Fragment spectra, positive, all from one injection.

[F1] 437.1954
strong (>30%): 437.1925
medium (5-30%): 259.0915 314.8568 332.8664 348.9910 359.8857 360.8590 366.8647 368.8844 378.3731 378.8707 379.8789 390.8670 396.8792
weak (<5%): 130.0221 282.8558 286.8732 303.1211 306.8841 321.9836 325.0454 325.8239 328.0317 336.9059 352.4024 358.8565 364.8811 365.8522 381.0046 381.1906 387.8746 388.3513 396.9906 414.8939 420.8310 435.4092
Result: Ion formula probably C24H30NaO6+. This ion alone may not settle the call. It comes off at 360 s.

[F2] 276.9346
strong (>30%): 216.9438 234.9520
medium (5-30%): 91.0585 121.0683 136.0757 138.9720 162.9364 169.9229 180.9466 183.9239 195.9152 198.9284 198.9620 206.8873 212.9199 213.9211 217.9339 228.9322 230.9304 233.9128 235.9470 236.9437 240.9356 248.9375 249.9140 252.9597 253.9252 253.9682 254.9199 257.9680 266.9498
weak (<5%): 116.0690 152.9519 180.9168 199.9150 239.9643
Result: Likely inorganic or metal-containing ion. A better scan would help confirm this. Confidence 0.78. It comes off at 109 s.

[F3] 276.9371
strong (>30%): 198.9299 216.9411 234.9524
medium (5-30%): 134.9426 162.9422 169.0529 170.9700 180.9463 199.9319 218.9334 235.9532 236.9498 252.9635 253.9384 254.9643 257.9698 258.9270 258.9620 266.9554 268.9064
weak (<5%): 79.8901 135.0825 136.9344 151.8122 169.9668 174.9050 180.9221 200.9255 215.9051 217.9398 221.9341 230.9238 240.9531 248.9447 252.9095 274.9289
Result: Likely inorganic or metal-containing ion. Confidence 0.80. It comes off at 338 s.

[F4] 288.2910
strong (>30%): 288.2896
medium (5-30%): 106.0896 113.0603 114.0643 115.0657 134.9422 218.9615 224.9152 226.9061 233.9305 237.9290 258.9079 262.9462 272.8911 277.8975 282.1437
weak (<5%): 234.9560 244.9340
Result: Ion formula probably C17H38NO2+. A better scan would help confirm this. It comes off at 296 s.

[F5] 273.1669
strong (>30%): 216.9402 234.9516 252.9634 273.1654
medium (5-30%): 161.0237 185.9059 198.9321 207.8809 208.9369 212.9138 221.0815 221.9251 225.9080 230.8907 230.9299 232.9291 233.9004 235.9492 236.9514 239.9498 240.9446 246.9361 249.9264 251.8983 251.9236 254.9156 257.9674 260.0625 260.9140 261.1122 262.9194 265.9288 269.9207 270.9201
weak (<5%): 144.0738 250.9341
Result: Likely inorganic or metal-containing ion. A better scan would help confirm this. Confidence 0.78. It comes off at 214 s.

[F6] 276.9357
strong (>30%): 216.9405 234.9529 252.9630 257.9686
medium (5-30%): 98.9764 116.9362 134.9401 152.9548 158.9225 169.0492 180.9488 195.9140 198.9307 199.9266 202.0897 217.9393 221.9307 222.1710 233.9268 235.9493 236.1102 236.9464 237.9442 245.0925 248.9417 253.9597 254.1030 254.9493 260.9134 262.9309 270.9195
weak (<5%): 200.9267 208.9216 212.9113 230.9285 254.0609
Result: Likely inorganic or metal-containing ion. Confidence 0.80. It comes off at 337 s.

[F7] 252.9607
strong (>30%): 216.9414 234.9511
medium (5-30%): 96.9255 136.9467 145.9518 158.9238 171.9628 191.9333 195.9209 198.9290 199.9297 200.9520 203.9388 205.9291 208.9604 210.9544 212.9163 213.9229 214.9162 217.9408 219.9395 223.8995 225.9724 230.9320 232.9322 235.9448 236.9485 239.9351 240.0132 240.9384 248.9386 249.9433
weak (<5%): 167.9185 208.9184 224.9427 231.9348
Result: Likely inorganic or metal-containing ion. A better scan would help confirm this. Confidence 0.74. It comes off at 176 s.

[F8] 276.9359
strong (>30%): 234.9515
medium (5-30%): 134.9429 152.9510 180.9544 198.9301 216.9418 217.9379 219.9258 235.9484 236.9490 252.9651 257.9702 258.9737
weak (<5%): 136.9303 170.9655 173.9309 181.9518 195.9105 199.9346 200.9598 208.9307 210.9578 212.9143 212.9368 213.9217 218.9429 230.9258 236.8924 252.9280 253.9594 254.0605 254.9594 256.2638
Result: Likely inorganic or metal-containing ion. Confidence 0.80. It comes off at 365 s.

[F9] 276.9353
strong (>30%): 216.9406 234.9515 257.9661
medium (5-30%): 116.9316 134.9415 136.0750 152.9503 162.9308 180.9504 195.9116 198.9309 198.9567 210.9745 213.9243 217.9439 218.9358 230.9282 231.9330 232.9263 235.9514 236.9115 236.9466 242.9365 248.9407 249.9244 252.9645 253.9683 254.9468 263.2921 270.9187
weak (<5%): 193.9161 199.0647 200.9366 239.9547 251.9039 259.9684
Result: Likely inorganic or metal-containing ion. Confidence 0.80. It comes off at 106 s.

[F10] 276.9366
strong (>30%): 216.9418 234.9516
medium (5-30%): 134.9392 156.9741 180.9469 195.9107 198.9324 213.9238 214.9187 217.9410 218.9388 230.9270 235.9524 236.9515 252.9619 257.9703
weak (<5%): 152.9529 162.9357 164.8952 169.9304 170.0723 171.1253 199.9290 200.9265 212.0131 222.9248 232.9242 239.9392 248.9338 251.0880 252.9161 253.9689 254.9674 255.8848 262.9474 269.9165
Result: Likely inorganic or metal-containing ion. Confidence 0.80. It comes off at 246 s.

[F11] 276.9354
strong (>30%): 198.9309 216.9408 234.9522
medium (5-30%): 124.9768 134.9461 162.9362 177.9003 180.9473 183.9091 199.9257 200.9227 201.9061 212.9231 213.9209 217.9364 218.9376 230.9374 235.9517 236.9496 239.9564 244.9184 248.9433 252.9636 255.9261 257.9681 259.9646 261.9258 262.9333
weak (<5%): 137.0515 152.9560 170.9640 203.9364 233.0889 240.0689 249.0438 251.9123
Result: Likely inorganic or metal-containing ion. Confidence 0.80. It comes off at 238 s.

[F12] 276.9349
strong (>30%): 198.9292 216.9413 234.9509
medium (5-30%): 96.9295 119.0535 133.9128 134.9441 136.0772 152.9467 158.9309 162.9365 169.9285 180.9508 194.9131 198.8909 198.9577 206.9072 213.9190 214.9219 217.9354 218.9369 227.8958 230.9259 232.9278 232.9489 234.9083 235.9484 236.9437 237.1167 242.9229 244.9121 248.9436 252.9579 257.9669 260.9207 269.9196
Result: Likely inorganic or metal-containing ion. Confidence 0.80. It comes off at 113 s.

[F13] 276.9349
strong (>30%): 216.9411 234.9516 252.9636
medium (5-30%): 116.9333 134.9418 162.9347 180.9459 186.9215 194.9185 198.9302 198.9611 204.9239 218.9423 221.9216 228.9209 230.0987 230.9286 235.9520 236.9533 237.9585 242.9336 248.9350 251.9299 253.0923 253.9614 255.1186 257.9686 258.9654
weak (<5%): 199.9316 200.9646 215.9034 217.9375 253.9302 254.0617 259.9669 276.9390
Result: Likely inorganic or metal-containing ion. Confidence 0.80. It comes off at 307 s.

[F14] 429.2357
strong (>30%): 215.1385 [C10H19N2O3+]
medium (5-30%): 116.0360 [C4H6NO3+] 142.0865 [C7H12NO2+] 143.1165 [C7H15N2O+] 169.0924 175.0730 [C6H11N2O4+] 175.1178 [C6H15N4O2+] 187.1109 [C13H15O+] 216.1416 217.1179 [C9H17N2O4+] 224.0688 225.1221 229.1540 [C11H21N2O3+] 255.8524 274.8884 292.9747 295.1262 312.1599 328.1647 [C18H22N3O3+] 330.1656 [C14H24N3O6+ (loss of C5H9NO)] 331.1890 [C15H27N2O6+ (loss of C4H6N2O)] 332.8357 334.8293 359.8837 382.8528 403.8406 429.2360 [C19H33N4O7+ precursor]
weak (<5%): 130.1014 168.0637 169.1363 265.8896 315.9738 319.3729 319.9098 329.8944 397.8413
Result: Likely formula C19H32N4O7 ([M+H]+, ion C19H33N4O7+). Class: Polypeptides. A better scan would help confirm this. Confidence 0.90. It comes off at 181 s.
Candidates for C19H32N4O7 [M+H]+, with the chance of each: CC(C)C(N)C(=O)NC(CC(=O)O)C(=O)N1CCCC1C(=O)NC(C(=O)O)C(C)C (in silico), p=0.11 | other, p=0.89

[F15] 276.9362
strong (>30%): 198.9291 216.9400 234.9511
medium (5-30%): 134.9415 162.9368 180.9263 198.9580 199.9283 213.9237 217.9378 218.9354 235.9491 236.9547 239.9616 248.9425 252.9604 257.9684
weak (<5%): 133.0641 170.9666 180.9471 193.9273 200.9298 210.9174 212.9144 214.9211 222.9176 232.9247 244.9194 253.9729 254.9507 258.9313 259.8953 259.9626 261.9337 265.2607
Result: Likely inorganic or metal-containing ion. Confidence 0.80. It comes off at 308 s.

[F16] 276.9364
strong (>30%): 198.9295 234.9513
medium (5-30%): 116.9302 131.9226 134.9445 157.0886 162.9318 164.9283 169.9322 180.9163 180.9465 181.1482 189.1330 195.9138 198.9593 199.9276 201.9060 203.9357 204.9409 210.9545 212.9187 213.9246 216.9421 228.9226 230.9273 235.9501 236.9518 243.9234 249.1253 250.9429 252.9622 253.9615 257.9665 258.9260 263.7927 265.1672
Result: Likely inorganic or metal-containing ion. Confidence 0.80. It comes off at 170 s.

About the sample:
Mass spectrometer: maXis
Study design: Subgingival and supragingival biofilms from adults with chronic periodontitis were sampled before and after a sodium hypochlorite or water rinse. Metabolite profiles were measured by LC-MS/MS and related to pocket depth and treatment over three visits.
Run details: time: baseline (visit 1); method: C18 reversed-phase UPLC, maXis Q-TOF, positive ESI; clinical group: chronic periodontitis
Project: Periodontitis
MassIVE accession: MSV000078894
